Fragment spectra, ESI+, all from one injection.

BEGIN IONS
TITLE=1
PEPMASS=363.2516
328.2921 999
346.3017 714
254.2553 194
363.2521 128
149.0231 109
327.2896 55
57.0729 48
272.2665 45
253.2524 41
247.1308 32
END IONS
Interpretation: Best ion formula, uncertain: C22H35O4+. Some main peaks are unassigned, so the spectrum may be mixed. Observed at 190 s.

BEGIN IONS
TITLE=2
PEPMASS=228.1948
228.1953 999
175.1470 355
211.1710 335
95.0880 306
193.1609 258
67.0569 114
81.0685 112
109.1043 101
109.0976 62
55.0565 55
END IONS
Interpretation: Ion formula C13H26NO2+; adduct and structure open. This scan alone may not settle the call. Observed at 197 s.

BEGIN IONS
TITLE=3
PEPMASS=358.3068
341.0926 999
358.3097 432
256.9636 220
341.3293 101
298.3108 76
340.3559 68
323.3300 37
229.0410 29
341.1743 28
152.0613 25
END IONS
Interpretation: Best ion formula, uncertain: C22H41NNaO+. This ion alone may not settle the call. Some main peaks are unassigned, so the spectrum may be mixed. Observed at 235 s.

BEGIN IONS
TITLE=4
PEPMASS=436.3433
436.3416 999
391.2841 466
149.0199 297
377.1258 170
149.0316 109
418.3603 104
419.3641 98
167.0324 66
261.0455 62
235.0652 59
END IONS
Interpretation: Ion formula C26H46NO4+; adduct and structure open. This scan alone may not settle the call. Observed at 200 s.

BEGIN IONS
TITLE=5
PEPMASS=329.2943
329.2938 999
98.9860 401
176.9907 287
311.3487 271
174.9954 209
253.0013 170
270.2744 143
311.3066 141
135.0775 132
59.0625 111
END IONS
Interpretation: Best ion formula, uncertain: C20H42OP+. This ion alone may not settle the call. Observed at 192 s.

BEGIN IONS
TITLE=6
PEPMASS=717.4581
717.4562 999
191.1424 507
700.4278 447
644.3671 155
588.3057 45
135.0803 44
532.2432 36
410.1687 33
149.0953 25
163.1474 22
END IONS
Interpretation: [M+NH4]+ of C42H57N3O6; best candidate, uncertain: Antioxidant TH-1790, Cc1cc(C(C)(C)C)c(O)c(C)c1Cn1c(=O)n(Cc2c(C)cc(C(C)(C)C)c(O)c2C)c(=O)n(Cc2c(C)cc(C(C)(C)C)c(O)c2C)c1=O. Class: Benzene and substituted derivatives. Estimated probability 0.65. Observed at 230 s.
Annotated peaks: m/z 135.0803 C9H11O+; m/z 149.0953 C10H13O+; m/z 163.1474 C12H19+; m/z 191.1424 C13H19O+; m/z 410.1687 C22H24N3O5+; m/z 532.2432 C30H34N3O6+; m/z 588.3057 C34H42N3O6+; m/z 644.3671 C38H50N3O6+; m/z 700.4278 C42H58N3O6+; m/z 717.4562 C42H61N4O6+ precursor
Ranked candidates for C42H57N3O6 [M+NH4]+: Antioxidant TH-1790, Cc1cc(C(C)(C)C)c(O)c(C)c1Cn1c(=O)n(Cc2c(C)cc(C(C)(C)C)c(O)c2C)c(=O)n(Cc2c(C)cc(C(C)(C)C)c(O)c2C)c1=O: 0.65; something else: 0.35

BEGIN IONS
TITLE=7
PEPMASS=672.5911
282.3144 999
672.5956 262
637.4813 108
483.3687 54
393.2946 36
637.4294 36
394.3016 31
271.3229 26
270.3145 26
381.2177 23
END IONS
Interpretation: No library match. Ranked ion formulas (unconfirmed): C43H78NO4+ (44% of fragment height). Observed at 207 s.

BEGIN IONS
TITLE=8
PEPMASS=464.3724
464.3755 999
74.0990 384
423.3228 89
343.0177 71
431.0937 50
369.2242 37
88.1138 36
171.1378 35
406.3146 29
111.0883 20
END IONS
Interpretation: Best ion formula, uncertain: C28H50NO4+. This scan alone may not settle the call. Observed at 229 s.

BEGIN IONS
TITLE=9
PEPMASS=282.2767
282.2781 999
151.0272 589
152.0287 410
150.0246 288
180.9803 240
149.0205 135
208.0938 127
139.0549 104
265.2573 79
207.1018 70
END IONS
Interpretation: Best ion formula, uncertain: C18H36NO+. Observed at 228 s.

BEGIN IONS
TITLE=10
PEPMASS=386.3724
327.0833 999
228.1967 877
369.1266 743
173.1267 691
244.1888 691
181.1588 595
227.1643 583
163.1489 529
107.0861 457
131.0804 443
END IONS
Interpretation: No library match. No formula scored well. Fragments with one fitting formula: 163.1489 C12H19+, 131.0804 C5H11N2O2+, 107.0861 C8H11+. Observed at 198 s.

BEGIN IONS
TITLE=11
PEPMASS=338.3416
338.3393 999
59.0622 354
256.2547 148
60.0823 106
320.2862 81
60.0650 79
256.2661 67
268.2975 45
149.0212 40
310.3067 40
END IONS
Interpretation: Ion formula C22H44NO+; adduct and structure open. This scan alone may not settle the call. Observed at 212 s.

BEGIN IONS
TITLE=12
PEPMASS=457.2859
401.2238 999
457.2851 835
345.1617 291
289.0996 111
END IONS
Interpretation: C28H42O3P+; most likely C28H41O3P as [M+H]+. No structure assigned. Estimated probability 0.71. Observed at 225 s.
Annotated peaks: m/z 289.0996 C16H18O3P+; m/z 345.1617 C20H26O3P+; m/z 401.2238 C24H34O3P+; m/z 457.2851 C28H42O3P+ precursor
Ranked candidates for C28H41O3P [M+H]+: CC(C)(C)c1cc(C(C)(C)C)c2op(O)oc3c(C(C)(C)C)cc(C(C)(C)C)cc3c2c1: 0.27; something else: 0.73

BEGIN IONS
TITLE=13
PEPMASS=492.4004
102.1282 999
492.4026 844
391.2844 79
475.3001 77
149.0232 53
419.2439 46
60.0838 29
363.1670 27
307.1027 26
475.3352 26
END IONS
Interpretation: Best ion formula, uncertain: C30H54NO4+. This scan alone may not settle the call. Estimated probability 0.68. Observed at 231 s.
Annotated peaks: m/z 102.1282 C6H16N+; m/z 149.0232 C8H5O3+; m/z 391.2844 C24H39O4+; m/z 492.4026 C30H54NO4+ precursor

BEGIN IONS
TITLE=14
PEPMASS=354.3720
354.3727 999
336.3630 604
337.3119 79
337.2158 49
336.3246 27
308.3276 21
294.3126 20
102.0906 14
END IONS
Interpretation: Best ion formula, uncertain: C23H48NO+. This scan alone may not settle the call. Estimated probability 0.81. Observed at 190 s.
Annotated peaks: m/z 336.3630 C23H46N+; m/z 354.3727 C23H48NO+ precursor

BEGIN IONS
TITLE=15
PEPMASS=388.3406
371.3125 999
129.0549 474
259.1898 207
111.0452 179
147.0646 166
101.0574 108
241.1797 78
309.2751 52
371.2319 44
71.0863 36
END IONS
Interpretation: [M+NH4]+ of C22H42O4, probably Di(2-ethylhexyl) adipate, CCCCC(CC)COC(=O)CCCCC(=O)OCC(CC)CCCC. Class: Fatty Acyls. Estimated probability 0.85. Observed at 200 s.
Annotated peaks: m/z 129.0549 C6H9O3+; m/z 147.0646 C6H11O4+; m/z 259.1898 C14H27O4+ from *OC(=O)CCCCC(=O)OCC(CC)CCCC; m/z 371.3125 C22H43O4+
Ranked candidates for C22H42O4 [M+NH4]+: Di(2-ethylhexyl) adipate, CCCCC(CC)COC(=O)CCCCC(=O)OCC(CC)CCCC: 0.85; Dioctyl adipate, CCCCCCCCOC(=O)CCCCC(=O)OCCCCCCCC: 0.07; something else: 0.08

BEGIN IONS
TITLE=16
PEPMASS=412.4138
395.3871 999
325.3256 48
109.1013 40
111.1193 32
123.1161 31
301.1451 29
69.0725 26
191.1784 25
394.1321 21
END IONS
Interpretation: C26H54NO2+; most likely C26H50O2 as [M+NH4]+. No structure assigned. Estimated probability 0.80. Observed at 228 s.
Annotated peaks: m/z 109.1013 C8H13+; m/z 395.3871 C26H51O2+

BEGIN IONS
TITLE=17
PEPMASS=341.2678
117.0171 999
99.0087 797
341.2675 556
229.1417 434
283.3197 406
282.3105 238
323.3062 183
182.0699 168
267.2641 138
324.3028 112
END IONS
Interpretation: C20H37O4+; most likely C20H36O4 as [M+H]+. No structure assigned. Observed at 205 s.

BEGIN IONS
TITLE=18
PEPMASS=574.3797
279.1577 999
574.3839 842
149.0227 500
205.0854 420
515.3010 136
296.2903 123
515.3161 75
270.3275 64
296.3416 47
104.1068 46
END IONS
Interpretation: Best ion formula, uncertain: C28H58NNaO7P+. This scan alone may not settle the call. Estimated probability 0.64. Observed at 201 s.
Annotated peaks: m/z 104.1068 C5H14NO+; m/z 149.0227 C8H5O3+; m/z 205.0854 C12H13O3+; m/z 574.3839 C28H58NNaO7P+ precursor

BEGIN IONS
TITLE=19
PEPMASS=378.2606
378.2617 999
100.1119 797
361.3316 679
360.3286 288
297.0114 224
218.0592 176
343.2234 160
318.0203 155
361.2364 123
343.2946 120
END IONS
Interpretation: Best ion formula, uncertain: C22H36NO4+. This scan alone may not settle the call. Observed at 190 s.

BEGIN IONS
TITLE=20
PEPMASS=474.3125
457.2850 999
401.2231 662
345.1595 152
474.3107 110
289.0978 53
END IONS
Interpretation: Best ion formula, uncertain: C28H45NO3P+. This ion alone may not settle the call. Estimated probability 0.62. Observed at 226 s.
Annotated peaks: m/z 289.0978 C16H18O3P+; m/z 345.1595 C20H26O3P+; m/z 401.2231 C24H34O3P+; m/z 457.2850 C28H42O3P+; m/z 474.3107 C28H45NO3P+ precursor

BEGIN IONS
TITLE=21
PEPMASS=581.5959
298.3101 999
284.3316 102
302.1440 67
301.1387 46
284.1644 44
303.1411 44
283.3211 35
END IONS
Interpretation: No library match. Ranked ion formulas (unconfirmed): C37H77N2O2+ (56% of fragment height). If right, neutral C37H76N2O2, [M+H]+. Assuming C37H77N2O2+: fragment formulas: 298.3101 C19H40NO+, 284.3316 C19H42N+. Observed at 214 s.

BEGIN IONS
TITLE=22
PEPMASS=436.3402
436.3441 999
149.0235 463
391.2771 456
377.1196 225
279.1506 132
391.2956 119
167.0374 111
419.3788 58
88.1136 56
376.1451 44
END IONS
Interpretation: Ion formula C26H46NO4+; adduct and structure open. This scan alone may not settle the call. Observed at 229 s.

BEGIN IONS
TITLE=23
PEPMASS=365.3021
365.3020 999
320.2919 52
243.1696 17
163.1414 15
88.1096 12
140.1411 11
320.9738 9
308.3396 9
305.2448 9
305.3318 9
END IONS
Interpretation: Ion formula C21H42NaO3+; adduct and structure open. This ion alone may not settle the call. Observed at 213 s.

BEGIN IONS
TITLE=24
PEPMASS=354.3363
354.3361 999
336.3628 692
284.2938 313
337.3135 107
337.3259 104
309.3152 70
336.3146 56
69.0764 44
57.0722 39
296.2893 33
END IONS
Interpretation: Ion formula C22H44NO2+; adduct and structure open. This scan alone may not settle the call. Observed at 205 s.

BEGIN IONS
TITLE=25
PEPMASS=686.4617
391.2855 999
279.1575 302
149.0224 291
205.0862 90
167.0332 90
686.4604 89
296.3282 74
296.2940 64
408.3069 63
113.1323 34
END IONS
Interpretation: Best ion formula, uncertain: C40H64NO8+. This ion alone may not settle the call. Estimated probability 0.56. Observed at 201 s.
Annotated peaks: m/z 149.0224 C8H5O3+; m/z 167.0332 C8H7O4+; m/z 205.0862 C12H13O3+; m/z 279.1575 C16H23O4+; m/z 296.2940 C19H38NO+; m/z 391.2855 C24H39O4+; m/z 686.4604 C40H64NO8+ precursor

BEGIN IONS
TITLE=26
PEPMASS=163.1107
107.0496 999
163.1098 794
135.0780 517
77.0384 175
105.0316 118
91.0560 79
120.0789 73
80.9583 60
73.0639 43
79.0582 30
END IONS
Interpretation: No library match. No formula scored well. Neutral losses: C4H8 to 107.0496. Fragments with one fitting formula: 107.0496 C7H7O+, 77.0384 C6H5+. Observed at 199 s.

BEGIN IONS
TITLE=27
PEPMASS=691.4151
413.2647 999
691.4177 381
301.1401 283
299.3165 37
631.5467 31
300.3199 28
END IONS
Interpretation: Best ion formula, uncertain: C40H60NaO8+. Estimated probability 0.65. Observed at 217 s.
Annotated peaks: m/z 301.1401 C16H22NaO4+; m/z 413.2647 C24H38NaO4+; m/z 691.4177 C40H60NaO8+ precursor

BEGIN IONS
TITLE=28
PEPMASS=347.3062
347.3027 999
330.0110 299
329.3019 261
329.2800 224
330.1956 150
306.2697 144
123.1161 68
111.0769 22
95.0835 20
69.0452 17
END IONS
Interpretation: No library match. No formula scored well. Fragments with one fitting formula: 123.1161 C9H15+, 69.0452 C3H5N2+. Observed at 195 s.

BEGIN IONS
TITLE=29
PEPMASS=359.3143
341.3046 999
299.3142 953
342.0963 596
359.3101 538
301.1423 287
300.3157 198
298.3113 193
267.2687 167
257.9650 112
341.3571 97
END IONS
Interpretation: A weak lead: MG 18:0, C21H42O4, [M+H]+. Observed at 218 s.

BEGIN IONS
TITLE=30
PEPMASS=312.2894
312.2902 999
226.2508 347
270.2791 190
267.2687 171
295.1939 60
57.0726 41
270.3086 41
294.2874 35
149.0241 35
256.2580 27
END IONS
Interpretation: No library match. No formula scored well. Neutral losses: C2H2O to 270.2791, CH3NO to 267.2687. Observed at 212 s.

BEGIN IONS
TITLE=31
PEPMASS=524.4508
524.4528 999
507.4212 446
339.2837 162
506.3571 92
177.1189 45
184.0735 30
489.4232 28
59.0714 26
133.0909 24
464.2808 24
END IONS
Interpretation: Best ion formula, uncertain: C28H62NO7+. This scan alone may not settle the call. Observed at 211 s.

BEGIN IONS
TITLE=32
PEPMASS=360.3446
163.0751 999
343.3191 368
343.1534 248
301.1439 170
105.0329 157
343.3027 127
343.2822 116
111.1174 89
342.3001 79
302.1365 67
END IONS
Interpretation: Ion formula C21H46NO3+; adduct and structure open. This scan alone may not settle the call. Observed at 213 s.

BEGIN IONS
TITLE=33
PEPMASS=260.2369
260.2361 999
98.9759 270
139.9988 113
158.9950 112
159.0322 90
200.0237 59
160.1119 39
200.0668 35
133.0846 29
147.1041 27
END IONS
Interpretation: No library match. No formula scored well. Fragments with one fitting formula: 160.1119 C11H14N+. Observed at 194 s.

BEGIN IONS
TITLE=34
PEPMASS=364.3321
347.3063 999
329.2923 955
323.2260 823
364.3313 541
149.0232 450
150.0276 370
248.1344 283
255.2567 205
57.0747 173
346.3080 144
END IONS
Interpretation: Best ion formula, uncertain: C22H42N3O+. This ion alone may not settle the call. Observed at 195 s.

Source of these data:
Organism or sample type: Mus musculus
Sample metadata: treatment: high-fat diet plus streptozotocin; strain: C57BL/6; material: dorsal root ganglia; time: 16 weeks of age
Dataset: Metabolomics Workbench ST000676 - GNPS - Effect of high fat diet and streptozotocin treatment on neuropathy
